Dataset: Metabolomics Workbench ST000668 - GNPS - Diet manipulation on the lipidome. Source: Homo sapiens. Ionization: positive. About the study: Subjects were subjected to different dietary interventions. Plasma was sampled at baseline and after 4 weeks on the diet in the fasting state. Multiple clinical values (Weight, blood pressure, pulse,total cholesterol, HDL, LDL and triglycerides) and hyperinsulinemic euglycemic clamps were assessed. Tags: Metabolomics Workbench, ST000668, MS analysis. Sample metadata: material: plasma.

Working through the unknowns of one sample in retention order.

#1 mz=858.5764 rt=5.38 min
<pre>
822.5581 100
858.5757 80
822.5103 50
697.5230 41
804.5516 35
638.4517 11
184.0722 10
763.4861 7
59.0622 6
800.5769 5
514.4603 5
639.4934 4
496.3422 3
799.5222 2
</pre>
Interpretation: Ion formula probably C50H76N5O7+. Another ion of the same compound would help confirm this.

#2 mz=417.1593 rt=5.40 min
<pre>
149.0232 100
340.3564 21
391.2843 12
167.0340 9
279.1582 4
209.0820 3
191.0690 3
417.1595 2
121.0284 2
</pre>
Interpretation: Ranked ion formulas (unconfirmed): C20H25N4O4S+, score 0.23.

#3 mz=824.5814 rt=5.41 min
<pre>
784.5812 100
824.5771 82 = precursor
184.0727 66
678.5031 64
802.5945 63
806.5655 21 = C44H82NNaO8P+
802.5452 17
391.2798 9 = C22H40NaO4+
436.3415 6
340.3575 5 = C22H46NO+
429.3734 4
765.5044 3
641.5087 3
802.6704 3
</pre>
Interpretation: Tentatively the lipid PC 36:2;O (C44H84NO9P, [M+Na]+). Another ion of the same compound would help confirm this.

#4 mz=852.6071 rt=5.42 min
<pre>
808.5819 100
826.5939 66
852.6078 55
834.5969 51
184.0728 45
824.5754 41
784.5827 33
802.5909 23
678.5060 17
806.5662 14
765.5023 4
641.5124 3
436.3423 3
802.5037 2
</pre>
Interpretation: Precursor loses H2O to 834.5969, C2H4 to 824.5754, C2H6O to 806.5662.

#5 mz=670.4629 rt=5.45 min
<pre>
653.4403 100 = C40H61O7+
670.4662 44 = precursor
366.3717 40 = C24H48NO+
119.0853 24 = C9H11+
349.3470 5 = C24H45O+
519.3682 4
385.2931 3
331.3342 3
533.3802 2
413.3253 2
533.3503 1
515.3727 1
635.4338 1
</pre>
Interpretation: Ion formula probably C40H64NO7+.

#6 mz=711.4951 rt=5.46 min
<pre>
711.4938 100 = precursor
653.4396 64 = C40H61O7+
670.4671 29 = C40H64NO7+
652.4690 5
59.0622 5
366.3710 4 = C24H48NO+
528.4742 3
519.3649 2
533.3779 2
385.2937 2
533.3442 1
699.5289 1
413.3254 1
</pre>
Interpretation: Ion formula probably C42H67N2O7+. Another ion of the same compound would help confirm this.

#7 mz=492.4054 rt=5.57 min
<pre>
429.3721 100 = C29H49O2+
165.0912 35 = C10H13O2+
149.0231 19 = C8H5O3+
447.3406 13
492.4015 8 = precursor
289.1819 6
205.1230 6 = C13H17O2+
163.1125 5 = C11H15O+
447.3662 5
177.0911 4 = C11H13O2+
428.0085 4
475.2919 4
219.1372 4
191.1048 3
</pre>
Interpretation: C30H54NO4+; most likely C30H50O4 as [M+NH4]+. No structure assigned.

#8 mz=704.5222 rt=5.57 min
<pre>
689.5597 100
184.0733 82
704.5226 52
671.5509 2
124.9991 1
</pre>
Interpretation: Composition C38H75NO8P+; not identified further.

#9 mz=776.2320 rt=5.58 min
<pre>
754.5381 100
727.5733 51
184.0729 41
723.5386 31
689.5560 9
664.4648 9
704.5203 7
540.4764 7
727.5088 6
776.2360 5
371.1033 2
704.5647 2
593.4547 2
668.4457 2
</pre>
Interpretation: Likely siloxane background ion. A better scan would help confirm this.

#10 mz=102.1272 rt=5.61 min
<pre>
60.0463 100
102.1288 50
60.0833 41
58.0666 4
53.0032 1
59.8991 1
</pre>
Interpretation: Ion formula probably C6H16N+. Much of the strong signal is not assigned to this ion.

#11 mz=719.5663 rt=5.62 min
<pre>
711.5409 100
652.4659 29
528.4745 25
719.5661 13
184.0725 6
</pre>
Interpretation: Ion formula probably C39H80N2O7P+. A better scan would help confirm this. Much of the strong signal is not assigned to this ion.

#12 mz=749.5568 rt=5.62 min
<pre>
711.5395 100
749.5560 36 = precursor
652.4662 30
719.5681 23
528.4750 20
184.0725 11
690.4843 8 = C38H70NNaO6P+
566.4909 5
</pre>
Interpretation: C41H79N2NaO6P+; most likely C41H79N2O6P as [M+Na]+. No structure assigned. Class: Sphingolipids. A better scan would help confirm this.

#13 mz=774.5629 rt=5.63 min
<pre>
774.5640 100 = precursor
184.0732 28 = C5H15NO4P+
711.5407 16
749.5563 11
772.5480 11
766.5344 9
652.4694 5
719.5718 3
690.4817 3
528.4740 3
566.4908 2 = C31H69NO5P+
712.5446 2
653.4692 1
756.5573 1
</pre>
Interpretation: Probably PC 34:2;O, C42H80NO9P, as [M+H]+. A better scan would help confirm this.

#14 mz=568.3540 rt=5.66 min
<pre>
551.3270 100 = C34H48O4P+
439.2021 50 = C26H32O4P+
495.2655 39 = C30H40O4P+
383.1396 18 = C22H24O4P+
568.3546 10 = precursor
327.0781 8 = C18H16O4P+
149.0237 5
</pre>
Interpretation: C34H51NO4P+; most likely C34H47O4P as [M+NH4]+. No structure assigned.
Structure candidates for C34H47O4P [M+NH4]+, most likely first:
0.22 bis(2,4-ditert-butylphenyl) phenyl phosphate, CC(C)(C)c1ccc(OP(=O)(Oc2ccccc2)Oc2ccc(C(C)(C)C)cc2C(C)(C)C)c(C(C)(C)C)c1
0.12 CC(C)(C)c1ccc(OP(=O)(Oc2ccc(C(C)(C)C)cc2)Oc2ccc(C(C)(C)C)cc2C(C)(C)C)cc1 (in silico)
0.66 not listed

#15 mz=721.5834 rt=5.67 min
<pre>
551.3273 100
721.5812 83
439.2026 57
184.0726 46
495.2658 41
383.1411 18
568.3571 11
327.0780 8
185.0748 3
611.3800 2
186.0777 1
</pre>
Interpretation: Ion formula probably C39H82N2O7P+. A better scan would help confirm this. Much of the strong signal is not assigned to this ion.

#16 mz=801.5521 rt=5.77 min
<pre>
801.5515 100 = precursor
219.1746 79 = C15H23O+
784.5270 31 = C48H70N3O6+
728.4639 4 = C44H62N3O6+
220.1426 3
203.1431 2
798.9858 2
219.9232 1
566.3590 1
</pre>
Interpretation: Tentatively Irganox 3114, CC(C)(C)c1cc(Cn2c(=O)n(Cc3cc(C(C)(C)C)c(O)c(C(C)(C)C)c3)c(=O)n(Cc3cc(C(C)(C)C)c(O)c(C(C)(C)C)c3)c2=O)cc(C(C)(C)C)c1O (C48H69N3O6, [M+NH4]+). Class: Benzene and substituted derivatives.
Structure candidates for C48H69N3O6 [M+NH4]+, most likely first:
0.66 Irganox 3114, CC(C)(C)c1cc(Cn2c(=O)n(Cc3cc(C(C)(C)C)c(O)c(C(C)(C)C)c3)c(=O)n(Cc3cc(C(C)(C)C)c(O)c(C(C)(C)C)c3)c2=O)cc(C(C)(C)C)c1O
0.34 not listed

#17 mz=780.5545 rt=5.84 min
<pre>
780.5529 100 = precursor
184.0739 30 = C5H15NO4P+
756.5551 28
778.0551 1
754.5356 1
</pre>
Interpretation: C44H79NO8P+; most likely C44H78NO8P as [M+H]+. No structure assigned. Class: Glycerophospholipids.

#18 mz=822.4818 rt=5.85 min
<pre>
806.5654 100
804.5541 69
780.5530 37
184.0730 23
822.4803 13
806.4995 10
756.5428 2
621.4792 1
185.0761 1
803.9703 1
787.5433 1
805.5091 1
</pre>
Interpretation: Ion formula probably C48H69KN3O6+. Another ion of the same compound would help confirm this. Much of the strong signal is not assigned to this ion.

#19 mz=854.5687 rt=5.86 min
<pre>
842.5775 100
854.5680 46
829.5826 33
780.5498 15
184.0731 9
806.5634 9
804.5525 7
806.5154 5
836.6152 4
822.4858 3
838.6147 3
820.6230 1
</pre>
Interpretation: Ion formula probably C50H81NO8P+.

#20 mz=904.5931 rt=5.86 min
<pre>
627.5347 100 = C41H71O4+
842.5799 71
854.5685 56
829.5835 23
904.5888 18 = precursor
887.5633 15 = C47H84O13P+
780.5534 9 = C44H79NO8P+
184.0732 9 = C5H15NO4P+
836.6123 8
806.5684 7 = C46H81NO8P+
804.5519 5 = C46H79NO8P+
341.3062 4 = C21H41O3+
806.5134 2
822.4849 2
</pre>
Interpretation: Composition C47H87NO13P+; not identified further. A better scan would help confirm this.

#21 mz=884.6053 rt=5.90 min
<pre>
884.6072 100 = precursor
603.5338 43
863.6281 21
880.5911 15
845.6193 10
521.5122 5
826.6006 3
824.5255 3
802.5356 2
520.5095 2 = C34H66NO2+
808.5815 2 = C42H82NO13+
862.6363 1
184.0737 1
539.5264 1
</pre>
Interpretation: Tentatively the lipid Hex2Cer 34:1;O2 (C46H87NO13, [M+Na]+). Another ion of the same compound would help confirm this.

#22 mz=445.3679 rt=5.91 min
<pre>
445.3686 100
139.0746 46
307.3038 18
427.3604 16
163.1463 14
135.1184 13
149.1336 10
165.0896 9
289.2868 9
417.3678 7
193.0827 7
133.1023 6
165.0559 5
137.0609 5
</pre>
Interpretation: Composition C29H49O3+; not identified further. A better scan would help confirm this.

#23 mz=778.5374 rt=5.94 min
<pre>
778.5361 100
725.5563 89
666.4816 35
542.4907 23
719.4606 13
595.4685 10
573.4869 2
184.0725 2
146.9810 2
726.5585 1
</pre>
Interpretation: Ion formula probably C42H78NNaO8P+.

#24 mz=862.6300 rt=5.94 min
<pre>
778.5355 100 = C40H76NO13+
862.6251 29 = precursor
520.5073 27 = C34H66NO2+
844.6155 27 = C46H86NO12+
725.5557 22 = C42H77O9+
719.4593 14 = C37H67O13+
595.4683 12
264.2682 7 = C18H34N+
666.4828 6
538.5195 5 = C34H68NO3+
804.5559 4
502.4977 3
542.4910 3
573.4861 3
</pre>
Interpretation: Ion formula probably C46H88NO13+. Class: Sphingolipids.

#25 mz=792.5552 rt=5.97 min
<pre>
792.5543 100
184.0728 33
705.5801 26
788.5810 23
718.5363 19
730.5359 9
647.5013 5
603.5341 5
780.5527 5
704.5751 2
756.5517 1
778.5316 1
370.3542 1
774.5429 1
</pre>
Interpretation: Ion formula probably C45H79NO8P+.

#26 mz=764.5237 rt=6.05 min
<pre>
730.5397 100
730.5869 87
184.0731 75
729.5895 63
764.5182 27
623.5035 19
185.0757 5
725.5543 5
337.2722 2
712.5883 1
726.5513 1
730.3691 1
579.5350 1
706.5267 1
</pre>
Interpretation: Composition C43H75NO8P+; not identified further. Much of the strong signal is not assigned to this ion.

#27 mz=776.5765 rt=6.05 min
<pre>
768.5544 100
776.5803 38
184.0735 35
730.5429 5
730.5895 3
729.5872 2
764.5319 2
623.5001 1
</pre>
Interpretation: Ion formula probably C42H83NO9P+. A better scan would help confirm this. Much of the strong signal is not assigned to this ion.

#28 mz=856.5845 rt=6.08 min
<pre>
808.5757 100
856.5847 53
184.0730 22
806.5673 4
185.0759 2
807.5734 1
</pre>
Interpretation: Ion formula probably C50H83NO8P+.

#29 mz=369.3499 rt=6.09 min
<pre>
369.3519 100 = precursor
147.1169 22 = C11H15+
161.1315 14 = C12H17+
135.1163 13 = C10H15+
149.1318 9 = C11H17+
133.1005 8 = C10H13+
175.1477 6 = C13H19+
243.2110 4 = C18H27+
119.0843 4
287.2760 4
215.1765 3
229.1936 3
159.1156 3
259.2424 3 = C19H31+
</pre>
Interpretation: [M+H-H2O]+ of C27H46O; a weak lead is Cholesterol, CC(C)CCCC(C)C1CCC2C3CC=C4CC(O)CCC4(C)C3CCC12C or something close to it. Class: Steroids and steroid derivatives.
Structure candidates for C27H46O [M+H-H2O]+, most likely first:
0.30 Cholesterol, CC(C)CCCC(C)C1CCC2C3CC=C4CC(O)CCC4(C)C3CCC12C
0.70 not listed
